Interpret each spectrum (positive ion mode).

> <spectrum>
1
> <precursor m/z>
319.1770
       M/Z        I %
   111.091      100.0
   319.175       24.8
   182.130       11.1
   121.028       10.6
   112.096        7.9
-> Tentative formulas, best first: C16H23N4O3+ (65% of fragment height). Small ions: 111.091 C6H11N2+. RT = 47 s

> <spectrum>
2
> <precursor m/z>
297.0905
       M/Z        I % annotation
   137.005      100.0  C7H5OS+
   208.041       16.8
   154.032       12.5 C7H8NOS+
   138.008        7.2
   126.055        6.0 C6H8NO2+
   144.066        5.2 C6H10NO3+
-> Likely formula C13H16N2O4S ([M+H]+, ion C13H17N2O4S+). RT = 169 s.
Possible structures for C13H16N2O4S [M+H]+ (probability): 0.14 O=C(O)CCNC(=O)CCNC(=S)c1ccc(O)cc1 (in silico); 0.86 none of these

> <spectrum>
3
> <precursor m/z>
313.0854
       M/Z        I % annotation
   170.027      100.0 C7H8NO2S+
   125.005       40.8  C6H5OS+
   126.055       38.9 C6H8NO2+
   144.065       30.2 C6H10NO3+
   152.017       12.4 C7H6NOS+
   224.034       12.3
   120.044       11.7  C7H6NO+
    84.045       11.2  C4H6NO+
   162.090        6.0 C10H12NO+
    72.045        4.8  C3H6NO+
   123.079        4.8
   139.005        4.5
   149.095        4.4 C10H13O+
-> Tentative composition C13H17N2O5S+. RT = 128 s

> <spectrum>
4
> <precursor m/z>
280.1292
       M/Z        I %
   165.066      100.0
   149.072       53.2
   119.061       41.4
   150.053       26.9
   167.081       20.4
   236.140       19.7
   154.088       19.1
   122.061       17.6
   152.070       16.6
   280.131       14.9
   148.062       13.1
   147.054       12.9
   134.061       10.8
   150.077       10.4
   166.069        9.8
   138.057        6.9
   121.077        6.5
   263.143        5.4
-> Mass differences fit CO2 to 236.140. Small ions: 167.081 C8H11N2O2+, 119.061 C7H7N2+. RT = 153 s

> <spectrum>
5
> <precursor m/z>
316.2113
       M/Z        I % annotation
    84.081      100.0  C5H10N+
   130.086       94.9 C6H12NO2+
   112.075       72.8 C6H10NO+
   101.060       25.4  C5H9O2+
   316.214       11.7 precursor
   123.045        9.3
   131.089        8.0
   100.075        5.7 C5H10NO+
   113.081        4.8
   107.084        4.4
   300.085        4.4
   125.096        4.1  C8H13O+
-> Tentative composition C16H30NO5+. RT = 190 s

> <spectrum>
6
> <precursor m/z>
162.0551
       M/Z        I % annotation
   162.056      100.0 precursor
   144.046       45.6
   116.049       41.7 C8H6N+ (loss of CH2O2)
    89.039       35.2 C7H5+ (loss of C2H3NO2)
   144.080        9.7
   115.053        6.0
   120.045        5.0 C7H6NO+ (loss of C2H2O)
   145.046        4.6
   117.054        4.4
   130.064        4.1
-> Composition C9H8NO2+; not identified further. Class: Quinolines and derivatives. This scan alone may not settle the call. RT = 85 s

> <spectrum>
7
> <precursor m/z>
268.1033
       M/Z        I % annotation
   136.062      100.0  C5H6N5+
   150.055       84.0 C8H8NO2+
   137.046       60.4
   152.057       28.4 C5H6N5O+
   151.059       13.9
   122.060       11.6  C7H8NO+
   135.030        5.9 C5H3N4O+
   110.035        5.7 C4H4N3O+
   153.041        5.6 C5H5N4O2+
    94.066        5.5   C6H8N+
   123.043        5.1
   168.066        4.0 C8H10NO3+
-> Tentatively Adenosine, Nc1ncnc2c1ncn2C1OC(CO)C(O)C1O (C10H13N5O4, [M+H]+). Class: Purine nucleosides. RT = 24 s.
Possible structures for C10H13N5O4 [M+H]+ (probability): 0.64 Adenosine, Nc1ncnc2c1ncn2C1OC(CO)C(O)C1O; 0.03 2'-Deoxyguanosine, N=c1nc(O)c2ncn(C3CC(O)C(CO)O3)c2[nH]1; 0.33 none of these

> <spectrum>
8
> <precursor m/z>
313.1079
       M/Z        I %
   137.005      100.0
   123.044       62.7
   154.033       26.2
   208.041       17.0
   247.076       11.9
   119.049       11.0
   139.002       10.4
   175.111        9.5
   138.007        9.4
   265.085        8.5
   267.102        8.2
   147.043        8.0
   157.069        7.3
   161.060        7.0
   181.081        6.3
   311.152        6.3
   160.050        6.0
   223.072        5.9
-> Composition C18H17O5+; not identified further. This scan alone may not settle the call. Some main peaks are unassigned, so the spectrum may be mixed. RT = 202 s

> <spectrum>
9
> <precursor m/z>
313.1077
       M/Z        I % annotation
   123.044      100.0
   253.083       11.7
   267.101       10.7 C17H15O3+ (loss of CH2O2)
   211.075       10.7 C14H11O2+
   173.058        8.4
   107.048        8.0   C7H7O+
   231.075        7.2
    95.048        6.4   C6H7O+
   147.044        5.9  C9H7O2+
   223.074        5.8
   277.086        5.5 C18H13O3+ (loss of 2 H2O)
   158.070        5.4
   252.077        5.3
   124.046        5.0
   157.065        4.9  C11H9O+
   145.103        4.8
   145.066        4.4
   225.091        4.3 C15H13O2+ (loss of C3H4O3)
-> Likely formula C18H16O5 ([M+H]+, ion C18H17O5+). RT = 201 s

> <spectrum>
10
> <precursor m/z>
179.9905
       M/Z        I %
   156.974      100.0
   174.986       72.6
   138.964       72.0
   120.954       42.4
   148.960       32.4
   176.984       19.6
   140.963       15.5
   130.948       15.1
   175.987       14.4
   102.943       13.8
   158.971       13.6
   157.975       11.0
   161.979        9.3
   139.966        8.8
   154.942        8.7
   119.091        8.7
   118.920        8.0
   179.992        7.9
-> Likely inorganic or metal-containing ion. RT = 14 s

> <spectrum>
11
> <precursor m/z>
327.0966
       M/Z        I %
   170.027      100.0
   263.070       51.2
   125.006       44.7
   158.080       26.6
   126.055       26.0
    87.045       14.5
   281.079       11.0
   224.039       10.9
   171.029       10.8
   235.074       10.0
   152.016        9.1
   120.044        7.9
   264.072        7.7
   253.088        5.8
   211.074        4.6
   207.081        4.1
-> Small ions: 126.055 C6H8NO2+, 87.045 C4H7O2+. RT = 176 s

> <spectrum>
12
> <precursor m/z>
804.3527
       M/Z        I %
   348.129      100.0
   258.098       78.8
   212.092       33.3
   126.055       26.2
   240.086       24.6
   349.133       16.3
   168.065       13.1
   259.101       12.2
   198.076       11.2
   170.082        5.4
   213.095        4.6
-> Small ions: 170.082 C8H12NO3+, 126.055 C6H8NO2+. RT = 151 s

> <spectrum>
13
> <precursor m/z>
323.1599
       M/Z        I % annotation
   164.071      100.0 C9H10NO2+
   136.076       39.5 C8H10NO+
   124.076       21.1 C7H10NO+
   182.082       11.6 C9H12NO3+
   204.139       10.2 C13H18NO+
   165.074        9.7
   222.147        8.3
-> Tentative composition C16H23N2O5+. RT = 194 s

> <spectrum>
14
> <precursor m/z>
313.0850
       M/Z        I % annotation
   170.028      100.0 C7H8NO2S+
   125.006       52.1  C6H5OS+
   144.065       40.2 C6H10NO3+
   126.055       32.3 C6H8NO2+
    84.045       18.0  C4H6NO+
   120.046        8.8
   225.096        6.2
   171.034        6.0
   224.040        5.8
   175.027        5.5
    84.081        5.4  C5H10N+
   126.007        5.0
   100.074        4.8
   152.019        4.4
   295.166        4.3
-> Tentative composition C13H17N2O5S+. RT = 133 s

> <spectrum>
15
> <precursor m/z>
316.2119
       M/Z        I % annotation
   102.091      100.0 C5H12NO+
   123.116       33.8
   316.213       25.1 precursor
   115.038       20.9  C5H7O3+
   103.094        8.4
   170.061        8.1
   159.111        7.5
   170.030        7.1
    84.081        6.1  C5H10N+
   128.105        5.8
   145.068        5.3
    81.074        4.9
   121.101        4.6   C9H13+
   129.108        4.4
   186.061        4.3
   120.046        4.0
   150.065        4.0
   189.053        4.0
-> Likely formula C16H29NO5 ([M+H]+, ion C16H30NO5+). This scan alone may not settle the call. RT = 150 s.
Possible structures for C16H29NO5 [M+H]+ (probability): 0.09 COC(=O)CCC(=O)OCCN1C(C)(C)CC(O)CC1(C)C; 0.03 CC1(C)CC(OC(=O)CCCC(=O)O)CC(C)(C)N1CCO (in silico); 0.03 COC(=O)CCC(=O)OC1CC(C)(C)N(CCO)C(C)(C)C1 (in silico); 0.85 none of these

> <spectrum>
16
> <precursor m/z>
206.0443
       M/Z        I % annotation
   132.045      100.0 C8H6NO+ (loss of C2H2O3)
   178.051       80.0 C9H8NO3+ (loss of CO)
   160.039       19.5 C9H6NO2+ (loss of CH2O2)
   133.046       15.2
   179.054       11.2
   118.067        6.6
   117.062        5.3
   146.058        5.1
-> Likely formula C10H7NO4 ([M+H]+, ion C10H8NO4+). This scan alone may not settle the call. RT = 70 s.
Possible structures for C10H7NO4 [M+H]+ (probability): 0.19 xanthurenic acid, O=C(O)c1cc(O)c2cccc(O)c2n1; 0.81 none of these

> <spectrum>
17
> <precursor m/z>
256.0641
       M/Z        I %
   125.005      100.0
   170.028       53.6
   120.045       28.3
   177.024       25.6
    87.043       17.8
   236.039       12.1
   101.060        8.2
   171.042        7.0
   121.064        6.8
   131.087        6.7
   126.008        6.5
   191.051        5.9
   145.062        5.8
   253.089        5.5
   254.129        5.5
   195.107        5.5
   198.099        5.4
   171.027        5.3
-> Tentative formulas, best first: C11H14NO4S+ (63% of fragment height). If right, neutral C11H13NO4S, [M+H]+. Under C11H14NO4S+: fragment formulas: 170.028 C7H8NO2S+, 125.005 C6H5OS+, 121.064 C8H9O+, 120.045 C7H6NO+, 101.060 C5H9O2+, 87.043 C4H7O2+. RT = 178 s

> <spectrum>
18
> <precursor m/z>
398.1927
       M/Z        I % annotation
   352.186      100.0 C17H26N3O5+ (loss of CH2O2)
   334.176       33.8 C17H24N3O4+ (loss of CH2O2 + H2O)
   398.193       32.4 precursor
   353.188       18.5
   316.166       14.5 C17H22N3O3+ (loss of CH6O4)
   317.155       10.2
   110.073        7.6
   335.178        7.5
   337.175        5.5 C17H25N2O5+ (loss of CH3NO2)
-> Tentative composition C18H28N3O7+. RT = 157 s

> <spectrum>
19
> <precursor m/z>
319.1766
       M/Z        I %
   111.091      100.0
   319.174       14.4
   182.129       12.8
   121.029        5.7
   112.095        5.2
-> Tentative formulas, best first: C16H23N4O3+ (85% of fragment height). If right, neutral C16H22N4O3, [M+H]+. Under C16H23N4O3+: peaks explained: 182.129 C9H16N3O+, 121.029 C7H5O2+, 111.091 C6H11N2+. RT = 55 s

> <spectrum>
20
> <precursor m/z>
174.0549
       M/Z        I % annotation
   128.050      100.0 C9H6N+ (loss of CH2O2)
   146.060       51.8 C9H8NO+ (loss of CO)
   129.050       12.9
   147.064        5.6
    77.039        4.7 C6H5+ (loss of C4H3NO2)
   162.055        4.2
-> Tentatively 2-quinolinecarboxylic acid, O=C(O)c1ccc2ccccc2n1 (C10H7NO2, [M+H]+). RT = 92 s.
Possible structures for C10H7NO2 [M+H]+ (probability): 0.64 2-quinolinecarboxylic acid, O=C(O)c1ccc2ccccc2n1; 0.36 none of these

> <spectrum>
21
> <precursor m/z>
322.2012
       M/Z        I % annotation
   322.201      100.0 precursor
   204.138       99.3 C13H18NO+
   222.148       43.0 C13H20NO2+
   302.148       20.4
   176.145       20.3
   223.148        9.8 C17H19+ (loss of CH9NO4)
   205.143        9.7
   120.084        8.7
   150.064        7.9
   101.056        7.4
   121.102        7.4
   105.068        6.3
   263.099        6.1
   320.191        6.0
   134.097        5.7  C9H12N+
   162.088        5.6
   320.155        5.4
   136.075        5.2
-> Likely formula C18H27NO4 ([M+H]+, ion C18H28NO4+). This scan alone may not settle the call. RT = 199 s

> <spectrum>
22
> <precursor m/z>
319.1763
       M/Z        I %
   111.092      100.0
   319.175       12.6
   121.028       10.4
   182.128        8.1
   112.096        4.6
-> Tentative formulas, best first: C16H23N4O3+ (70% of fragment height). If right, neutral C16H22N4O3, [M+H]+. Under C16H23N4O3+: fragments: 182.128 C9H16N3O+, 121.028 C7H5O2+, 111.092 C6H11N2+. RT = 53 s

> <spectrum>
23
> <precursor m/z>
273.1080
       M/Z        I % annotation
   128.071      100.0 C6H10NO2+
   195.076       43.3 C9H11N2O3+ (loss of C2H6O3)
   110.061       29.0
   173.091       26.0
   136.062       10.1
    96.045        9.3  C5H6NO+
   175.028        8.0
   140.036        7.9
   129.073        7.6
    82.065        7.5   C5H8N+
   137.070        6.9
   227.100        6.9
   209.094        6.5
   160.078        5.9
   149.067        5.7
   133.062        5.3
   147.043        5.0
   160.048        5.0
-> Tentative composition C11H17N2O6+. Class: Carboxylic acids and derivatives. RT = 31 s

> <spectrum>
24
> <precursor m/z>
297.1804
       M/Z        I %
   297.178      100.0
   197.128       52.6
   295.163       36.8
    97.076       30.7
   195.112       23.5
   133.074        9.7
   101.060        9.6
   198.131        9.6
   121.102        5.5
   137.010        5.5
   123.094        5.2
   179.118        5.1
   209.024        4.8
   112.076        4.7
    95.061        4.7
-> Small ions: 112.076 C6H10NO+, 101.060 C5H9O2+, 97.076 C5H9N2+, 95.061 C5H7N2+. RT = 150 s

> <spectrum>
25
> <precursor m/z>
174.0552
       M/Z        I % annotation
   128.049      100.0 C9H6N+ (loss of CH2O2)
   146.059       41.3 C9H8NO+ (loss of CO)
   129.050       15.7
   147.063        4.3
-> Tentatively 2-quinolinecarboxylic acid, O=C(O)c1ccc2ccccc2n1 (C10H7NO2, [M+H]+). RT = 78 s.
Possible structures for C10H7NO2 [M+H]+ (probability): 0.64 2-quinolinecarboxylic acid, O=C(O)c1ccc2ccccc2n1; 0.36 none of these

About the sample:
Species: Ceratotherium simum simum
Acquired on: maXis
Preparation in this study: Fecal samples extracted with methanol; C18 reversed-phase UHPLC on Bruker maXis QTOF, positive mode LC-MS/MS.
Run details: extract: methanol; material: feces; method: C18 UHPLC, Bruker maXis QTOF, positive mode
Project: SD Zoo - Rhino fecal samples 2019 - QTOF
